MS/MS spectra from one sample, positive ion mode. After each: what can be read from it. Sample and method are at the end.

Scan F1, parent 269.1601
strong (>30%): 110.0705 [C5H8N3+] 136.0608 137.0451 [C5H5N4O+]
medium (5-30%): 83.0611 [C4H7N2+] 89.0428 93.0465 153.0405 [C5H5N4O2+] 176.0893 178.1324 [C10H16N3+ loss of C2H5NO3] 179.0452 232.0985 250.1082
weak (<5%): 70.0664 84.0797 86.0971 111.0730 119.0343 138.0272 138.0456 140.0716 152.0583 156.0802 [C11H10N+] 197.0543
-> C12H21N4O3+; most likely C12H20N4O3 as [M+H]+. No structure assigned. Class: Carboxylic acids and derivatives. It comes off at 0.6 min.

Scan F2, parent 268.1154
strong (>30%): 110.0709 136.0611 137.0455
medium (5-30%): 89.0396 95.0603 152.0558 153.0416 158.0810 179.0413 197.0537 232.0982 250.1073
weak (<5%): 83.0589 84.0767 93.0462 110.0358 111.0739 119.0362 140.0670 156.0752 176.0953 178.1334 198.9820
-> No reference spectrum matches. No confident formula. Small ions: 158.0810 C7H12NO3+, 95.0603 C5H7N2+. It comes off at 0.6 min.

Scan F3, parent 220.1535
strong (>30%): 146.0810 [C6H12NO3+ loss of C4H10O] 202.1430 [C10H20NO3+ loss of H2O]
medium (5-30%): 110.0593 [C6H8NO+] 114.0545 [C5H8NO2+] 128.0696 142.1222 [C8H16NO+ loss of C2H6O3] 184.1302 203.1461
weak (<5%): 72.0460 84.9604 85.0307 86.0606 116.9306 130.0658 130.1222 132.0643 [C5H10NO3+ loss of C5H12O] 147.0856 152.9526 154.1226 170.9631
-> Tentatively Miglustat, CCCCN1CC(O)C(O)C(O)C1CO (C10H21NO4, [M+H]+). It comes off at 1.6 min.
Structure candidates for C10H21NO4 [M+H]+, most likely first: Miglustat, CCCCN1CC(O)C(O)C(O)C1CO: 0.51 | CCCCCN1CC(O)C(O)C(O)C1O (in silico): 0.04 | not listed: 0.45

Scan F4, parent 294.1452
strong (>30%): 84.0812 [C5H10N+] 120.0804
medium (5-30%): 70.0670 83.0608 [C4H7N2+] 84.0453 86.0963 [C5H12N+] 107.0498 110.0703 [C5H8N3+] 117.0552 [C5H9O3+] 121.0810 129.1019 [C6H13N2O+] 130.0844 136.0622 [C7H8N2O+•] 137.0648 146.0577 147.1123 [C6H15N2O2+] 152.0571 153.0549 [C8H9O3+] 156.0756 [C6H10N3O2+] 159.0869 161.0570 162.0909 [C10H12NO+] 166.0844 175.1207 186.0919 [C12H12NO+] 194.1204 200.1074 [C13H14NO+ loss of CH6N2O3] 201.1080 210.1132 230.1244 231.1042 233.1179 246.1214 [C13H16N3O2+ loss of CH4O2] 262.0724 276.1313
weak (<5%): 143.1179 [C7H15N2O+]
-> Likely Gln-Phe, NC(=O)CCC(N)C(=O)NC(Cc1ccccc1)C(=O)O or a close isomer (C14H19N3O4, [M+H]+). Class: Carboxylic acids and derivatives. It comes off at 3.1 min.
Structure candidates for C14H19N3O4 [M+H]+, most likely first: Gln-Phe, NC(=O)CCC(N)C(=O)NC(Cc1ccccc1)C(=O)O: 0.71 | not listed: 0.29

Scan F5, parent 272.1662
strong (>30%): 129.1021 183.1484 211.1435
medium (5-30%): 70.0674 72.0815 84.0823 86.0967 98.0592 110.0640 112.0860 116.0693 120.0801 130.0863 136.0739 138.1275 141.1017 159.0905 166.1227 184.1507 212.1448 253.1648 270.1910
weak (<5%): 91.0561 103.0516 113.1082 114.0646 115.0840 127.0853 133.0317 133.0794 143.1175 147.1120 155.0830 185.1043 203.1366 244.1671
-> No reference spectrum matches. No confident formula. Small ions: 166.1227 C10H16NO+, 138.1275 C9H16N+, 130.0863 C6H12NO2+, 116.0693 C5H10NO2+, 86.0967 C5H12N+, 72.0815 C4H10N+. Possible markers: 86.0967 (leucine or isoleucine immonium). It comes off at 3.2 min.

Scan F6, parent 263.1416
strong (>30%): 86.0968 [C5H12N+]
medium (5-30%): 70.0671 84.0448 [C4H6NO+] 84.0808 [C5H10N+] 91.0557 102.0537 [C4H8NO2+] 104.0515 [C4H10NS+] 110.0714 120.0803 129.1032 130.0622 130.0858 [C6H12NO2+] 132.0800 [C9H10N+] 133.0327 136.0755 [C8H10NO+] 144.0777 150.0565 156.0785 159.0908 [C10H11N2+] 160.0916
weak (<5%): 69.0690 112.0895 114.0560 117.0675 118.0663 119.0479 [C8H7O+] 121.0846 134.0327 145.0807 146.0590 155.0571 157.0784 170.0595 176.0798 202.0861 246.0749
-> Tentatively H-Ile-Met-OH, CCC(C)C(N)C(=O)NC(CCSC)C(=O)O or a related isomer (C11H22N2O3S, [M+H]+). Class: Carboxylic acids and derivatives. It comes off at 3.3 min.

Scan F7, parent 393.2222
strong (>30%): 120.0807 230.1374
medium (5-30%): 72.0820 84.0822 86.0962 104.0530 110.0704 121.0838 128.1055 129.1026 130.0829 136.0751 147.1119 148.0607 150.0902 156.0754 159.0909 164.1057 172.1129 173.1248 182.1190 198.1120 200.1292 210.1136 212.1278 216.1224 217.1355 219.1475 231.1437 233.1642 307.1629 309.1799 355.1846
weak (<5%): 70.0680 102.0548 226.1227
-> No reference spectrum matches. Formula candidates: C17H33N2O8+ 0.20. Small ions: 159.0909 C10H11N2+, 156.0754 C6H10N3O2+, 147.1119 C6H15N2O2+, 129.1026 C6H13N2O+, 110.0704 C5H8N3+, 86.0962 C5H12N+. Possible markers: 110.0704 (histidine immonium), 86.0962 (leucine or isoleucine immonium). It comes off at 3.4 min.

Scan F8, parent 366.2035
strong (>30%): 86.0964 [C5H12N+] 120.0798 136.0749 [C8H10NO+] 157.1339 [C8H17N2O+]
medium (5-30%): 69.0705 [C5H9+] 70.0661 84.0819 110.0697 120.0459 123.0416 129.1024 [C6H13N2O+] 130.0840 137.0771 141.1006 143.1164 145.0643 [C10H9O+] 147.0479 147.1123 [C6H15N2O2+] 150.0593 157.0986 158.1376 159.0907 [C10H11N2+] 165.0521 [C7H7N3O2+•] 171.1114 [C8H15N2O2+] 175.1157 182.0801 [C9H12NO3+] 186.1254 187.1441 [C9H19N2O2+] 201.1215 [C9H17N2O3+] 204.1356 217.1165 [C9H17N2O4+] 229.1203 244.1647 [C11H22N3O3+] 255.0697 263.1385 [C14H19N2O3+] 281.1506
-> Tentatively Ala-Leu-Tyr, CC(C)CC(NC(=O)C(C)N)C(=O)NC(Cc1ccc(O)cc1)C(=O)O or a related isomer (C18H27N3O5, [M+H]+). It comes off at 3.6 min.
Structure candidates for C18H27N3O5 [M+H]+, most likely first: Ala-Leu-Tyr, CC(C)CC(NC(=O)C(C)N)C(=O)NC(Cc1ccc(O)cc1)C(=O)O: 0.06 | Leu-Ala-Tyr, CC(C)CC(N)C(=O)NC(C)C(=O)NC(Cc1ccc(O)cc1)C(=O)O: 0.06 | Ile-Ala-Tyr, CCC(C)C(N)C(=O)NC(C)C(=O)NC(Cc1ccc(O)cc1)C(=O)O: 0.05 | Ala-Ile-Tyr, CCC(C)C(NC(=O)C(C)N)C(=O)NC(Cc1ccc(O)cc1)C(=O)O: 0.04 | not listed: 0.79

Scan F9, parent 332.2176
strong (>30%): 86.0972 [C5H12N+] 173.1276 [C8H17N2O2+]
medium (5-30%): 72.0817 128.1061 [C7H14NO+] 132.1022 [C6H14NO2+] 174.1306
weak (<5%): 70.0675 84.0828 87.0565 87.1009 120.0791 123.0426 171.1501 199.1774 201.1228 [C9H17N2O3+] 219.1328 [C9H19N2O4+] 245.1863
-> Tentatively Ser-Ile-Leu, CCC(C)C(NC(=O)C(N)CO)C(=O)NC(CC(C)C)C(=O)O or a related isomer (C15H29N3O5, [M+H]+). Class: Carboxylic acids and derivatives. It comes off at 3.9 min.
Structure candidates for C15H29N3O5 [M+H]+, most likely first: Ser-Ile-Ile, CCC(C)C(NC(=O)C(NC(=O)C(N)CO)C(C)CC)C(=O)O: 0.16 | Ser-Ile-Leu, CCC(C)C(NC(=O)C(N)CO)C(=O)NC(CC(C)C)C(=O)O: 0.10 | Ser-Leu-Leu, CC(C)CC(NC(=O)C(CC(C)C)NC(=O)C(N)CO)C(=O)O: 0.04 | Ser-Leu-Ile, CCC(C)C(NC(=O)C(CC(C)C)NC(=O)C(N)CO)C(=O)O: 0.04 | not listed: 0.66

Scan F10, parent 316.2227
strong (>30%): 86.0970 [C5H12N+] 157.1325 [C8H17N2O+]
medium (5-30%): 120.0815 132.1015 [C6H14NO2+] 158.1359 172.1070 [C7H14N3O2+] 188.0687 314.2081
weak (<5%): 70.0662 84.0820 87.0986 110.0700 121.0845 130.0640 [C9H8N+] 130.0870 132.0815 146.0600 159.0927 179.0697 185.1280 225.0711 245.1838
-> C15H30N3O4+; most likely C15H29N3O4 as [M+H]+. No structure assigned. It comes off at 3.9 min.

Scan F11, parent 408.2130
strong (>30%): 86.0962 [C5H12N+] 120.0808 136.0748 [C8H10NO+] 215.1372 [C10H19N2O3+]
medium (5-30%): 72.0816 [C4H10N+] 84.0452 84.0818 101.0729 102.0553 [C4H8NO2+] 110.0714 [C5H8N3+] 116.0729 121.0813 129.1017 [C6H13N2O+] 130.0842 137.0777 141.0678 143.1173 [C7H15N2O+] 152.1062 [C9H14NO+] 166.0862 [C9H12NO2+] 167.0764 169.1317 170.1195 173.1285 [C8H17N2O2+] 187.1400 197.1277 [C10H17N2O2+] 201.1196 211.1449 214.1528 231.1147 [C18H15+] 243.1306 249.1596 [C14H21N2O2+] 253.1203 [C17H17O2+] 277.1182 [C14H17N2O4+] 279.1743 295.1667 297.1269
-> Tentatively Glu-Leu-Phe, CC(C)CC(NC(=O)C(N)CCC(=O)O)C(=O)NC(Cc1ccccc1)C(=O)O or a related isomer (C20H29N3O6, [M+H]+). Class: Polypeptides. It comes off at 4.1 min.
Structure candidates for C20H29N3O6 [M+H]+, most likely first: Glu-Leu-Phe, CC(C)CC(NC(=O)C(N)CCC(=O)O)C(=O)NC(Cc1ccccc1)C(=O)O: 0.57 | Glu-Ile-Phe, CCC(C)C(NC(=O)C(N)CCC(=O)O)C(=O)NC(Cc1ccccc1)C(=O)O: 0.09 | not listed: 0.34

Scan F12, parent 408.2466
strong (>30%): 86.0975 120.0812 136.0743 [C8H10NO+]
medium (5-30%): 84.0827 87.0996 102.0543 [C4H8NO2+] 107.0509 110.0713 [C5H8N3+] 121.0806 127.1217 [C7H15N2+] 129.1001 130.0526 130.0863 [C6H12NO2+] 132.0981 137.0820 143.1197 159.0903 [C10H11N2+] 164.1074 [C10H14NO+] 165.0983 166.0624 166.0864 [C9H12NO2+] 183.1506 187.1455 194.1228 197.1279 [C10H17N2O2+] 211.1447 [C11H19N2O2+] 213.0925 215.1398 [C13H17N3+•] 230.1396 [C14H18N2O+•] 233.0867 242.1482 [C11H20N3O3+] 243.1334 [C11H19N2O4+] 249.1641 [C19H21+] 277.1215 323.1977 406.2298
-> Tentatively Neurotensin 11-13, CCC(C)C(NC(=O)C(N)Cc1ccc(O)cc1)C(=O)NC(CC(C)C)C(=O)O or a related isomer (C21H33N3O5, [M+H]+). It comes off at 4.1 min.

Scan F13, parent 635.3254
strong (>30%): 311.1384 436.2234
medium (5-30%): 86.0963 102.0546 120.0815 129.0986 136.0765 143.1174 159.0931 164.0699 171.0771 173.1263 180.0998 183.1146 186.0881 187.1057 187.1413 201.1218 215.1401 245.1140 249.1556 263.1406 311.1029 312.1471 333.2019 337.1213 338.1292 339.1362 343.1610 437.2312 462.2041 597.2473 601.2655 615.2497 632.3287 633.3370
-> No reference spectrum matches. No confident formula. Small ions: 102.0546 C4H8NO2+, 86.0963 C5H12N+. Possible markers: 86.0963 (leucine or isoleucine immonium). It comes off at 4.4 min.

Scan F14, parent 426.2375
strong (>30%): 120.0807
medium (5-30%): 86.0976 114.0660 [C4H8N3O+] 121.0848 135.1170 [C10H15+] 166.0853 [C9H12NO2+] 233.1642 [C14H21N2O+] 254.1335 267.1481 [C17H19N2O+] 424.2246
-> Tentatively Leu-Phe-Phe, CC(C)CC(N)C(=O)NC(Cc1ccccc1)C(=O)NC(Cc1ccccc1)C(=O)O or a related isomer (C24H31N3O4, [M+H]+). Class: Polypeptides. It comes off at 4.6 min.
Structure candidates for C24H31N3O4 [M+H]+, most likely first: Phe-Leu-Phe, CC(C)CC(NC(=O)C(N)Cc1ccccc1)C(=O)NC(Cc1ccccc1)C(=O)O: 0.25 | Leu-Phe-Phe, CC(C)CC(N)C(=O)NC(Cc1ccccc1)C(=O)NC(Cc1ccccc1)C(=O)O: 0.14 | Phe-Phe-Leu, CC(C)CC(NC(=O)C(Cc1ccccc1)NC(=O)C(N)Cc1ccccc1)C(=O)O: 0.04 | Phe-Ile-Phe, CCC(C)C(NC(=O)C(N)Cc1ccccc1)C(=O)NC(Cc1ccccc1)C(=O)O: 0.03 | not listed: 0.54

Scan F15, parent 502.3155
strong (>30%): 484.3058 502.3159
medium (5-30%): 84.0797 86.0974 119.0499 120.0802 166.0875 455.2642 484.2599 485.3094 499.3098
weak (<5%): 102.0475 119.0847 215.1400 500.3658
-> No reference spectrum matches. No confident formula. Losses from the precursor: H2O to 484.3058. Small ions: 119.0847 C9H11+, 84.0797 C5H10N+. Possible markers: 84.0797 (lysine or pipecolate immonium). It comes off at 4.7 min.

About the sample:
Species: Mus musculus
Instrument: maXis
Preparation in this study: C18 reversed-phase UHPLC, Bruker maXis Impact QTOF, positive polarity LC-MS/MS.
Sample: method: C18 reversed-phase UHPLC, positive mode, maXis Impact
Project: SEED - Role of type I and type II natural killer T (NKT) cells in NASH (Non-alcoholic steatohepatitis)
